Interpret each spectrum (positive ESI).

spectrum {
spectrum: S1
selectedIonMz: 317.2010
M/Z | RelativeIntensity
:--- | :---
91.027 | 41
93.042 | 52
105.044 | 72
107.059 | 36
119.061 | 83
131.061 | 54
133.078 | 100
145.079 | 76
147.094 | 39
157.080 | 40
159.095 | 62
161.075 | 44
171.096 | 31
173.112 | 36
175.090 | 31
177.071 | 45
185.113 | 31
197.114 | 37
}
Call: Fragments with one fitting formula: 131.061 C8H7N2+, 119.061 C7H7N2+. No confident formula. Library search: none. tR 5.1 min.

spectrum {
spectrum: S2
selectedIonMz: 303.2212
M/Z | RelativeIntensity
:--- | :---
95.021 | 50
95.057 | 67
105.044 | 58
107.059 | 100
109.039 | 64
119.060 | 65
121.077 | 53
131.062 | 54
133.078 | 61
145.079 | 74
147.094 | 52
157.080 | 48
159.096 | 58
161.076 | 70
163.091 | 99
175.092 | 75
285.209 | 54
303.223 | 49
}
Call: Losses from the precursor: H2O to 285.209. No confident formula. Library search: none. tR 3.7 min.

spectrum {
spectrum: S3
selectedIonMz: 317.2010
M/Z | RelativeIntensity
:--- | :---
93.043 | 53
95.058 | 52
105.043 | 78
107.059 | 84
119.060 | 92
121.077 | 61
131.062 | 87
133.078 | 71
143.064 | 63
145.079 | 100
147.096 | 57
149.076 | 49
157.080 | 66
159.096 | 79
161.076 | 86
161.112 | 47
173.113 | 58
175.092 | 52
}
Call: Fragments with one fitting formula: 119.060 C7H7N2+. No confident formula. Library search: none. tR 3.3 min.

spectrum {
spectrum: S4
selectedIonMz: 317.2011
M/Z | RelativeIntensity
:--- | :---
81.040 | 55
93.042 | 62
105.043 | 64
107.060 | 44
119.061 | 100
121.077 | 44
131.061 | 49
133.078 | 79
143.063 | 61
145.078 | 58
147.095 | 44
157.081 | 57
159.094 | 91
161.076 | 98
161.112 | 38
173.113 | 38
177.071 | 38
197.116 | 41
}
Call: Fragments with one fitting formula: 121.077 C7H9N2+, 119.061 C7H7N2+. No confident formula. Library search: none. tR 5.2 min.

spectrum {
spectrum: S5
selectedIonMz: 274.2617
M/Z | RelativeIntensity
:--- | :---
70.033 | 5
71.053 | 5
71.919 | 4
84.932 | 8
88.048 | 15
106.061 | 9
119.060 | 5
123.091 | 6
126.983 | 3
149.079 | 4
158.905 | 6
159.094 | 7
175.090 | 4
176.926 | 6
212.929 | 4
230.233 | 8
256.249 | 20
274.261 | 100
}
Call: No confident formula. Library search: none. tR 3.7 min.

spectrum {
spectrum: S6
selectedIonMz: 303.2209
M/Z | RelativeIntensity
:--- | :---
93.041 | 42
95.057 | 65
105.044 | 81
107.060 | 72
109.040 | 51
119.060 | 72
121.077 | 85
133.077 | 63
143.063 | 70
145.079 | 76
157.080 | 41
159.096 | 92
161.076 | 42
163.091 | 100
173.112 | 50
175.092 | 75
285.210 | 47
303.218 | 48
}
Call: Losses from the precursor: H2O to 285.210. No confident formula. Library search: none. tR 5.0 min.

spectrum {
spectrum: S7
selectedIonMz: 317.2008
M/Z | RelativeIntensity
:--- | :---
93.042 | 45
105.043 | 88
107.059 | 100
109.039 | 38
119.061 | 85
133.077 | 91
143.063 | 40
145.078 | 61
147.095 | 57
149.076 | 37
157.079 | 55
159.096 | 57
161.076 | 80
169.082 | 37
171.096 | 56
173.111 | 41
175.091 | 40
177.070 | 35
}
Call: Fragments with one fitting formula: 119.061 C7H7N2+, 109.039 C5H5N2O+. No confident formula. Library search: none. tR 3.9 min.

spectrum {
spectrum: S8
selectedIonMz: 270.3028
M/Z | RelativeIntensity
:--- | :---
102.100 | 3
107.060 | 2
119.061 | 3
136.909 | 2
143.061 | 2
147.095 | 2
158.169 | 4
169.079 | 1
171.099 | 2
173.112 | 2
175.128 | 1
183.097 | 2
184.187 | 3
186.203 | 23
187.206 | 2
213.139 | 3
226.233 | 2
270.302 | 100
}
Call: No confident formula. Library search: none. tR 5.0 min.

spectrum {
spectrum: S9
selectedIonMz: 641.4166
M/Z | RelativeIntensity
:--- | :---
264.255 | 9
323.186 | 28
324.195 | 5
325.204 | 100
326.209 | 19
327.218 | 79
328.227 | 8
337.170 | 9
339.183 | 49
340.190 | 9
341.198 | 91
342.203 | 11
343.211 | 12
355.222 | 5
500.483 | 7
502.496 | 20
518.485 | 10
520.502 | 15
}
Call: No confident formula. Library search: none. tR 4.0 min.

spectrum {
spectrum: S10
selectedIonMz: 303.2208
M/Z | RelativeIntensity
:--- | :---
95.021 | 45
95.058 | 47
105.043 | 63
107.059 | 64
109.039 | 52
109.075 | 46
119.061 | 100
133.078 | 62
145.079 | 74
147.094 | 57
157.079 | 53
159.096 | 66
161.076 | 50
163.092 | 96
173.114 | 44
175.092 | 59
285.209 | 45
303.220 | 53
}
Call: Losses from the precursor: H2O to 285.209. No confident formula. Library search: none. tR 4.4 min.

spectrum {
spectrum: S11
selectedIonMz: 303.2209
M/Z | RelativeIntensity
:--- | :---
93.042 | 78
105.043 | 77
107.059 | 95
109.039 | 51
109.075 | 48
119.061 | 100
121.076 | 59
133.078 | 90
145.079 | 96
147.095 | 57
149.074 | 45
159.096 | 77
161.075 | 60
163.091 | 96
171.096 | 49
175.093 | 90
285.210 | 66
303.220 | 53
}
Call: Losses from the precursor: H2O to 285.210. No confident formula. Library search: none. tR 4.4 min.

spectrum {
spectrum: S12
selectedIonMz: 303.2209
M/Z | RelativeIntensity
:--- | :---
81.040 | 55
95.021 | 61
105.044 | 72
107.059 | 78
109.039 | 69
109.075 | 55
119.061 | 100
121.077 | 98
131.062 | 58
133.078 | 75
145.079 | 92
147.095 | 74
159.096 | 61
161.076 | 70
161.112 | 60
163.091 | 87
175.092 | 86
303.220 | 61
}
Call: No confident formula. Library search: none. tR 4.4 min.

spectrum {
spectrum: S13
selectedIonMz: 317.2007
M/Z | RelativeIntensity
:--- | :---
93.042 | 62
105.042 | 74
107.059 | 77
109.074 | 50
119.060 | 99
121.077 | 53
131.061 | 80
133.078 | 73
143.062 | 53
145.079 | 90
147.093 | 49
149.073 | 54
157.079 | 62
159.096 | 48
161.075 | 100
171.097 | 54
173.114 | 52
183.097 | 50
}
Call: Fragments with one fitting formula: 119.060 C7H7N2+. No confident formula. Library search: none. tR 4.5 min.

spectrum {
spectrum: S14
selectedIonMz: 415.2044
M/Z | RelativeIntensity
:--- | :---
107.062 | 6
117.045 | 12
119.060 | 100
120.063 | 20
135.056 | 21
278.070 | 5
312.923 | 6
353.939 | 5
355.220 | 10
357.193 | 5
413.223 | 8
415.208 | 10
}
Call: Fragments with one fitting formula: 119.060 C7H7N2+, 117.045 C7H5N2+. No confident formula. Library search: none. tR 4.5 min.

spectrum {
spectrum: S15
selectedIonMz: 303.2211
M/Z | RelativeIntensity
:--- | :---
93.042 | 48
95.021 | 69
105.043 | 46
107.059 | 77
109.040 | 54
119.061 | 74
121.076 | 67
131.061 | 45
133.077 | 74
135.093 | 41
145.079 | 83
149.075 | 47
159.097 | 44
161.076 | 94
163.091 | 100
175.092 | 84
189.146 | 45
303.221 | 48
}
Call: No confident formula. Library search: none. tR 3.8 min.

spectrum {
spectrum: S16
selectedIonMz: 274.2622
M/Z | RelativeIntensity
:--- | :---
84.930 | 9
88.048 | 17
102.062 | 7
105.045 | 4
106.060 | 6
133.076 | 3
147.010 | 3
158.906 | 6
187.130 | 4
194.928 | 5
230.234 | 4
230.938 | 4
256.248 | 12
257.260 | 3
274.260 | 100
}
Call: No confident formula. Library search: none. tR 3.7 min.

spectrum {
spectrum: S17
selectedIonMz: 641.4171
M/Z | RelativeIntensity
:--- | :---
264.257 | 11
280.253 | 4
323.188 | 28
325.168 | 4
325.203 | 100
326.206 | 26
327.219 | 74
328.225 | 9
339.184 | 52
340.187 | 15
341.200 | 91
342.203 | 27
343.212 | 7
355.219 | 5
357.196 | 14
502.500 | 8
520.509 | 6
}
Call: Candidate ion formulas, none certain: C37H57N2O7+ (76% of fragment height). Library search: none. tR 3.6 min.

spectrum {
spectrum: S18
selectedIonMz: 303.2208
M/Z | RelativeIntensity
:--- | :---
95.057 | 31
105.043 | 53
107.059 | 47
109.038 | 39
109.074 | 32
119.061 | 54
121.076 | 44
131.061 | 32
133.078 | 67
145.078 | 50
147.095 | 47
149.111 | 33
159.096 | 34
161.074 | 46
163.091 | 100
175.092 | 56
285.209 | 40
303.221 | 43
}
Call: Losses from the precursor: H2O to 285.209. No confident formula. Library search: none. tR 4.9 min.

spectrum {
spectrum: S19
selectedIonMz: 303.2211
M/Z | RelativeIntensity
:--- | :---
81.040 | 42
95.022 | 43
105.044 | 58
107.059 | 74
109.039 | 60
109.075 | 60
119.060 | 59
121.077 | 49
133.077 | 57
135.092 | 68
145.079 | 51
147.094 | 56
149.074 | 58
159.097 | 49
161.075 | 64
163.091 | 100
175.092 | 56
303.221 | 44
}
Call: No confident formula. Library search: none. tR 4.3 min.

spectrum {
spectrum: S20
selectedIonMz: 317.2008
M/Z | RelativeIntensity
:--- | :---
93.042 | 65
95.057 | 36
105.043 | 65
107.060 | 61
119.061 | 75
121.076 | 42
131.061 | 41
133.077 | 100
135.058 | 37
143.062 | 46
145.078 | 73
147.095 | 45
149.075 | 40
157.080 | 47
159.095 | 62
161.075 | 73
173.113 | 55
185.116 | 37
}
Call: Fragments with one fitting formula: 121.076 C7H9N2+, 119.061 C7H7N2+, 107.060 C6H7N2+. No confident formula. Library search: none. tR 3.9 min.

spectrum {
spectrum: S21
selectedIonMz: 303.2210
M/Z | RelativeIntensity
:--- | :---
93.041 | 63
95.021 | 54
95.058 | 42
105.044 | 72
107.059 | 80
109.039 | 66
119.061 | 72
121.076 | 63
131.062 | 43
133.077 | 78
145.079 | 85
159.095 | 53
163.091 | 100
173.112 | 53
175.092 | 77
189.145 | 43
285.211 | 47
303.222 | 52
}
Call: No confident formula. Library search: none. tR 3.8 min.

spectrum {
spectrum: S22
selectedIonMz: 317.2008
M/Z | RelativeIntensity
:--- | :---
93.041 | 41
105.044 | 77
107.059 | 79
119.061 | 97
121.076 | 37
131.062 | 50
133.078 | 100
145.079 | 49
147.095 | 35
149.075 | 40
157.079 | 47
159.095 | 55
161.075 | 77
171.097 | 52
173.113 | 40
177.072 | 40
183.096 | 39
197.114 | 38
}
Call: Fragments with one fitting formula: 121.076 C7H9N2+, 119.061 C7H7N2+. No confident formula. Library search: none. tR 3.9 min.

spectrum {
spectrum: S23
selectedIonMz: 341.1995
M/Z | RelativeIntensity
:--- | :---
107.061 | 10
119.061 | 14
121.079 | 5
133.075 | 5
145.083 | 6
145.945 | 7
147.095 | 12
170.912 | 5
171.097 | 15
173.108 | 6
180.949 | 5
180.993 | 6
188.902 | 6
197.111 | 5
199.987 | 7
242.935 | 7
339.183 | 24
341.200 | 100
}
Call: Fragments with one fitting formula: 173.108 C11H13N2+, 119.061 C7H7N2+, 107.061 C6H7N2+. No confident formula. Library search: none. tR 4.9 min.

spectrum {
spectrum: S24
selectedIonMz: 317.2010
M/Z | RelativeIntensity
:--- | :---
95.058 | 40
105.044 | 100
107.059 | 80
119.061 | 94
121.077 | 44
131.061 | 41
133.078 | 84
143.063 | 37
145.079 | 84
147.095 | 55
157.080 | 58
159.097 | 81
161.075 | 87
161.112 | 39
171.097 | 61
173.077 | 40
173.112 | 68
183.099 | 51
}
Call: Fragments with one fitting formula: 119.061 C7H7N2+. No confident formula. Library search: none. tR 4.6 min.

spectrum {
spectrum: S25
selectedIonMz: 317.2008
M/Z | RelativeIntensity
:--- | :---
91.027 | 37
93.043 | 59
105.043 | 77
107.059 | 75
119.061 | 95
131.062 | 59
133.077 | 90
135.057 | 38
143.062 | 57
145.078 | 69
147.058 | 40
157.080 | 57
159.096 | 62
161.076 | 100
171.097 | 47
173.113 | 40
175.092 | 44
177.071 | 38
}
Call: Fragments with one fitting formula: 119.061 C7H7N2+. No confident formula. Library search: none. tR 4.5 min.

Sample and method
Instrument: maXis
Sample: run type: blank; method: C18 reverse phase, ESI positive, maXis
Title: Sarcophyton coral samples from Palau
